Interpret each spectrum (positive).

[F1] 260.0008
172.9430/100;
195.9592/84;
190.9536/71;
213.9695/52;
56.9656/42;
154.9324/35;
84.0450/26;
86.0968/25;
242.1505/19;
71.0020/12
Likely inorganic or metal-containing ion. Estimated probability 0.80. It comes off at 0.8 min.

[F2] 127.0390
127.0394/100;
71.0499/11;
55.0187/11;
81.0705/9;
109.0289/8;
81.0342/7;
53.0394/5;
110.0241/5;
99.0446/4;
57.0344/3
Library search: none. No formula scored well. Neutral losses: H2O to 109.0289, CO to 99.0446, CH2O2 to 81.0342, C2H2O3 to 53.0394. Fragments with one fitting formula: 109.0289 C6H5O2+, 99.0446 C5H7O2+, 81.0342 C5H5O+, 71.0499 C4H7O+, 57.0344 C3H5O+, 55.0187 C3H3O+, 53.0394 C4H5+. It comes off at 0.7 min.

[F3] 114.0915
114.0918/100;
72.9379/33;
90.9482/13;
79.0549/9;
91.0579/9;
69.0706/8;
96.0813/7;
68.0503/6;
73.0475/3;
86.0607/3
Ion C6H12NO+, likely [M+H]+ of C6H11NO; structure open. It comes off at 0.6 min.

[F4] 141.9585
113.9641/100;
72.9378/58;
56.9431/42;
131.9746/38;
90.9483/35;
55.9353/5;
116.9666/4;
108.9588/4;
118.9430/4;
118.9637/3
Likely inorganic or metal-containing ion. Estimated probability 0.80. It comes off at 0.9 min.

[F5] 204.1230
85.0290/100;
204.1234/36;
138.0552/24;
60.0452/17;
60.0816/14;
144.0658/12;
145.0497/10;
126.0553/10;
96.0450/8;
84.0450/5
[M]+ of C9H18NO4; a weak lead is Acetylcarnitine, CC(=O)OC(CC(=O)O)C[N+](C)(C)C or something close to it. Likely class: Fatty Acyls. Estimated probability 0.58. It comes off at 0.7 min.
Chance of each structure for C9H18NO4 [M+H]+: Acetylcarnitine, CC(=O)OC(CC(=O)O)C[N+](C)(C)C: 0.30; none of these: 0.70
Peak assignments: 60.0452 C2H6NO+ loss of C7H12O3; 60.0816 C3H10N+ loss of C6H8O4; 84.0450 C4H6NO+ loss of C5H12O3; 85.0290 C4H5O2+ loss of C5H13NO2; 96.0450 C5H6NO+ loss of C4H12O3; 126.0553 C6H8NO2+ loss of C3H10O2; 138.0552 C7H8NO2+ loss of C2H10O2; 144.0658 C6H10NO3+ loss of C3H8O; 145.0497 C6H9O4+ loss of C3H9N; 204.1234 C9H18NO4+ precursor

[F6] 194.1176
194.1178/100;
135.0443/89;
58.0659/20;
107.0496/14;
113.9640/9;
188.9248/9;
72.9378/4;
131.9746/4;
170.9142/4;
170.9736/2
Ion C11H16NO2+, likely [M]+ of C11H16NO2; structure open. Estimated probability 0.86. It comes off at 0.8 min.
Chance of each structure for C11H16NO2 [M]+: (4-carboxyphenyl)methyl-trimethylazanium, C[N+](C)(C)Cc1ccc(C(=O)O)cc1: 0.57; (3-carboxyphenyl)methyl-trimethylazanium, C[N+](C)(C)Cc1cccc(C(=O)O)c1: 0.06; none of these: 0.37
Peak assignments: 58.0659 C3H8N+ loss of C8H8O2; 107.0496 C7H7O+ loss of C4H9NO; 135.0443 C8H7O2+ loss of C3H9N; 194.1178 C11H16NO2+ precursor

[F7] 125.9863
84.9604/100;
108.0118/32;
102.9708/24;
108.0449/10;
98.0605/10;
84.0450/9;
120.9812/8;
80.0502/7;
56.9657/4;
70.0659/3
Probably not a sample metabolite as such: calcium adduct ion, CaC3H4NO2+. Estimated probability 0.65. It comes off at 0.7 min.

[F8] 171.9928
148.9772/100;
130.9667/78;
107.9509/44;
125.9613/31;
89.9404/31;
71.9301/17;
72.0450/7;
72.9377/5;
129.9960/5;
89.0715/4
Likely inorganic or metal-containing ion. Estimated probability 0.80. It comes off at 0.8 min.

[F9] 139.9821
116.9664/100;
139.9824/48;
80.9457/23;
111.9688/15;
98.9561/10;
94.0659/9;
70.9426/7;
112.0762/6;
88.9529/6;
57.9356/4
Likely inorganic or metal-containing ion. Estimated probability 0.80. It comes off at 0.8 min.

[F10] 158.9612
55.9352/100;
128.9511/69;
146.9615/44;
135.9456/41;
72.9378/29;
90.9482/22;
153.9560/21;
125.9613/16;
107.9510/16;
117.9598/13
Likely inorganic or metal-containing ion. Estimated probability 0.80. It comes off at 0.6 min.

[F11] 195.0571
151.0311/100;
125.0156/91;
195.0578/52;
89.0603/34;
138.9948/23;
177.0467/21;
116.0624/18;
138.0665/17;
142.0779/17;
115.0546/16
Tentative composition C11H12ClO+. Possibly formed in the source. Estimated probability 0.68. It comes off at 0.8 min.
Peak assignments: 115.0546 C9H7+ loss of C2H5ClO; 116.0624 C9H8+•; 125.0156 C7H6Cl+ loss of C4H6O; 138.9948 C7H4ClO+ loss of C4H8; 142.0779 C11H10+•; 151.0311 C9H8Cl+ loss of C2H4O; 177.0467 C11H10Cl+ loss of H2O; 195.0578 C11H12ClO+ precursor

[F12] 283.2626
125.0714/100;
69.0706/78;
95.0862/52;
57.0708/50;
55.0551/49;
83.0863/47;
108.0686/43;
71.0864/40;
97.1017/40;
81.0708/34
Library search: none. No formula scored well. Fragments with one fitting formula: 97.1017 C7H13+, 95.0862 C7H11+, 83.0863 C6H11+, 81.0708 C6H9+, 71.0864 C5H11+, 69.0706 C5H9+, 57.0708 C4H9+, 55.0551 C4H7+. It comes off at 0.7 min.

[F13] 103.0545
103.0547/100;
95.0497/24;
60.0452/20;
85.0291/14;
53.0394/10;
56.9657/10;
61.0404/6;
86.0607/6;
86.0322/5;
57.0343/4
The ion is C8H7+. This scan alone may not settle the call. It comes off at 0.6 min.

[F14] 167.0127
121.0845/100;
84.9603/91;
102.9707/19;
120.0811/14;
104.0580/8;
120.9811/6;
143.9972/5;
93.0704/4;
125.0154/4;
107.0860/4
Likely inorganic or metal-containing ion. This scan alone may not settle the call. Estimated probability 0.78. It comes off at 0.8 min.

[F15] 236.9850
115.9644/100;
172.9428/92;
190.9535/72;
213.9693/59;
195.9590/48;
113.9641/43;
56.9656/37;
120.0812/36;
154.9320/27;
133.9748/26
Likely inorganic or metal-containing ion. Estimated probability 0.80. It comes off at 0.8 min.

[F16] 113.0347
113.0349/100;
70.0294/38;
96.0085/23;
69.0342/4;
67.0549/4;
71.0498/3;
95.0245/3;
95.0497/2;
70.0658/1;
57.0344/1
[M+H]+ of C4H4N2O2, probably Uracil, O=c1cc[nH]c(=O)[nH]1. Likely class: Diazines. Estimated probability 0.78. It comes off at 0.6 min.
Chance of each structure for C4H4N2O2 [M+H]+: Uracil, O=c1cc[nH]c(=O)[nH]1: 0.78; none of these: 0.22
Peak assignments: 70.0294 C3H4NO+ loss of HNCO; 95.0245 C4H3N2O+ loss of H2O; 96.0085 C4H2NO2+ loss of NH3; 113.0349 C4H5N2O2+ precursor

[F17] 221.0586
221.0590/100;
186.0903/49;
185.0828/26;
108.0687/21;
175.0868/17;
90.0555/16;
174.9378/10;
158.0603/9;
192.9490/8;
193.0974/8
Tentative composition C10H10ClN4+. Estimated probability 0.58. It comes off at 0.8 min.
Peak assignments: 108.0687 C6H8N2+•; 158.0603 C8H6N4+•; 185.0828 C10H9N4+ loss of HCl; 186.0903 C10H10N4+•; 221.0590 C10H10ClN4+ precursor

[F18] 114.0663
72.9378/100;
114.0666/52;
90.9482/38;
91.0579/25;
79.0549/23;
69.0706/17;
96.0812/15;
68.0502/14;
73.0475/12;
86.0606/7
Tentative composition C4H8N3O+. This scan alone may not settle the call. It comes off at 0.8 min.

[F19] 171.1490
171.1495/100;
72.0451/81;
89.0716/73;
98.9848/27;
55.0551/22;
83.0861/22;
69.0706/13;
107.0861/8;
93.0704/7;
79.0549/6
Ion C9H19N2O+, likely [M+H]+ of C9H18N2O; structure open. This scan alone may not settle the call. Estimated probability 0.85. It comes off at 0.6 min.
Peak assignments: 55.0551 C4H7+ loss of C5H12N2O; 69.0706 C5H9+ loss of C4H10N2O; 72.0451 C3H6NO+ loss of C6H13N; 79.0549 C6H7+ loss of C3H12N2O; 83.0861 C6H11+ loss of C3H8N2O; 89.0716 C3H9N2O+ loss of C6H10; 93.0704 C7H9+ loss of C2H10N2O; 107.0861 C8H11+ loss of CH8N2O; 171.1495 C9H19N2O+ precursor

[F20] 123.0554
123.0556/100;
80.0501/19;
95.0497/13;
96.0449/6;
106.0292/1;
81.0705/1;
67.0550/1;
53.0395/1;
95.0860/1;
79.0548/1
[M+H]+ of C6H6N2O; a weak lead is Nicotinamide, NC(=O)c1cccnc1 or something close to it. Likely class: Pyridines and derivatives. Estimated probability 0.67. It comes off at 0.8 min.
Chance of each structure for C6H6N2O [M+H]+: Nicotinamide, NC(=O)c1cccnc1: 0.48; none of these: 0.52
Peak assignments: 53.0395 C4H5+ loss of C2H2N2O; 67.0550 C5H7+ loss of CN2O; 80.0501 C5H6N+ loss of HNCO; 96.0449 C5H6NO+ loss of HCN; 106.0292 C6H4NO+ loss of NH3; 123.0556 C6H7N2O+ precursor

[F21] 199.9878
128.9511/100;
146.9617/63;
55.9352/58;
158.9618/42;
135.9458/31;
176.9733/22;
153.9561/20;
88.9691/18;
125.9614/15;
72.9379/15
Likely inorganic or metal-containing ion. Estimated probability 0.80. It comes off at 0.6 min.

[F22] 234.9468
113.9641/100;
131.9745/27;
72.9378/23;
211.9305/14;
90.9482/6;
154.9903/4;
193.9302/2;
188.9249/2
Likely inorganic or metal-containing ion. Estimated probability 0.80. It comes off at 0.8 min.

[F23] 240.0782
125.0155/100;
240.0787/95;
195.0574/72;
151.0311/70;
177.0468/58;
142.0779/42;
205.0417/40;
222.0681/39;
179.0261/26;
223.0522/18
[M+H]+ of C12H14ClNO2, probably Hydroxynorketamine, NC1(c2ccccc2Cl)CCCC(O)C1=O. Likely class: Benzene and substituted derivatives. Estimated probability 0.72. It comes off at 0.9 min.
Chance of each structure for C12H14ClNO2 [M+H]+: Hydroxynorketamine, NC1(c2ccccc2Cl)CCCC(O)C1=O: 0.72; 2-amino-2-(2-chlorophenyl)-5-hydroxycyclohexan-1-one, NC1(c2ccccc2Cl)CCC(O)CC1=O: 0.05; none of these: 0.23
Peak assignments: 125.0155 C7H6Cl+ chlorobenzyl; 142.0779 C11H10+•; 151.0311 C9H8Cl+ loss of C3H7NO2; 177.0468 C11H10Cl+ loss of CH5NO2; 179.0261 C10H8ClO+ loss of C2H7NO; 195.0574 C11H12ClO+ loss of CH3NO; 205.0417 C12H10ClO+ loss of H2O + NH3; 222.0681 C12H13ClNO+ loss of H2O; 223.0522 C12H12ClO2+ loss of NH3; 240.0787 C12H15ClNO2+ precursor

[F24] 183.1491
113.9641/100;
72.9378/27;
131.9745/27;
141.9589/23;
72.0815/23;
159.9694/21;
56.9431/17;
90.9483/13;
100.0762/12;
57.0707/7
Likely inorganic or metal-containing ion. Estimated probability 0.80. It comes off at 0.8 min.

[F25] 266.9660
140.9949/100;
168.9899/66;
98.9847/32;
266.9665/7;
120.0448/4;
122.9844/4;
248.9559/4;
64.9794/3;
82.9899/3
Tentatively 2,3-Bisphosphoglyceric acid, O=C(O)C(COP(=O)(O)O)OP(=O)(O)O (C3H8O10P2, [M+H]+). Likely class: Organic phosphonic acids and derivatives. Estimated probability 0.66. It comes off at 0.8 min.
Chance of each structure for C3H8O10P2 [M+H]+: 2,3-Bisphosphoglyceric acid, O=C(O)C(COP(=O)(O)O)OP(=O)(O)O: 0.66; 1,3-Bisphosphoglyceric acid, O=C(OP(=O)(O)O)C(O)COP(=O)(O)O: 0.09; (1,2-dihydroxy-3-oxo-3-phosphonooxypropyl)phosphonic acid, O=C(OP(=O)(O)O)C(O)C(O)P(=O)(O)O: 0.03; none of these: 0.22
Peak assignments: 98.9847 H4O4P+ loss of C3H5O6P; 122.9844 C2H4O4P+ loss of CH5O6P; 140.9949 C2H6O5P+ loss of CH3O5P; 168.9899 C3H6O6P+ loss of H3PO4; 248.9559 C3H7O9P2+ loss of H2O; 266.9665 C3H9O10P2+ precursor

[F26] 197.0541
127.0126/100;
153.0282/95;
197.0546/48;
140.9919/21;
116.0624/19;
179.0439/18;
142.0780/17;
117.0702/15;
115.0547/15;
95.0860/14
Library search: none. No formula scored well. Neutral losses: H2O to 179.0439, C4H8 to 140.9919. It comes off at 0.9 min.

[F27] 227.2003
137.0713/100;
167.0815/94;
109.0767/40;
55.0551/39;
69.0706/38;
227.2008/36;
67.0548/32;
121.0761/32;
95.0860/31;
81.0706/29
The ion is C14H27O2+. It comes off at 0.6 min.

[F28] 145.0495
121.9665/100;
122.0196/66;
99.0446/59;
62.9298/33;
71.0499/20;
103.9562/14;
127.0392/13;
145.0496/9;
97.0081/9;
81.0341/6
The ion is C6H9O4+. Some main peaks are unassigned, so the spectrum may be mixed. It comes off at 0.7 min.

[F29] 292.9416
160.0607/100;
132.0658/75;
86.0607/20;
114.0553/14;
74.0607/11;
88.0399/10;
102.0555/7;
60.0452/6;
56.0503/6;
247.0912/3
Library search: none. No formula scored well. Fragments with one fitting formula: 88.0399 C3H6NO2+, 86.0607 C4H8NO+, 74.0607 C3H8NO+, 60.0452 C2H6NO+, 56.0503 C3H6N+. It comes off at 0.7 min.

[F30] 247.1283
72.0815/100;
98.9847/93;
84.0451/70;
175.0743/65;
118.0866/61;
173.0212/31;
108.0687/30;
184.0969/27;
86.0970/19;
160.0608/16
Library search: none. No formula scored well. Neutral losses: C5H7NO3 to 118.0866. Fragments with one fitting formula: 118.0866 C5H12NO2+, 86.0970 C5H12N+, 84.0451 C4H6NO+, 72.0815 C4H10N+. It comes off at 0.6 min.

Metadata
Species: Mus musculus
Mass spectrometer: Q Exactive Plus
Preparation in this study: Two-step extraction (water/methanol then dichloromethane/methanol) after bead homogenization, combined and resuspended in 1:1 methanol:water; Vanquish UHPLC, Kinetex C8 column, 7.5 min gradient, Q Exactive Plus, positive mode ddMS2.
Latitude and longitude as deposited: 35.19 N, 97.44 W
Treatment: uninfected control
Health: healthy
Method: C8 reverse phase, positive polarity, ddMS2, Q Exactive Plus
Material: lung tissue
Extract: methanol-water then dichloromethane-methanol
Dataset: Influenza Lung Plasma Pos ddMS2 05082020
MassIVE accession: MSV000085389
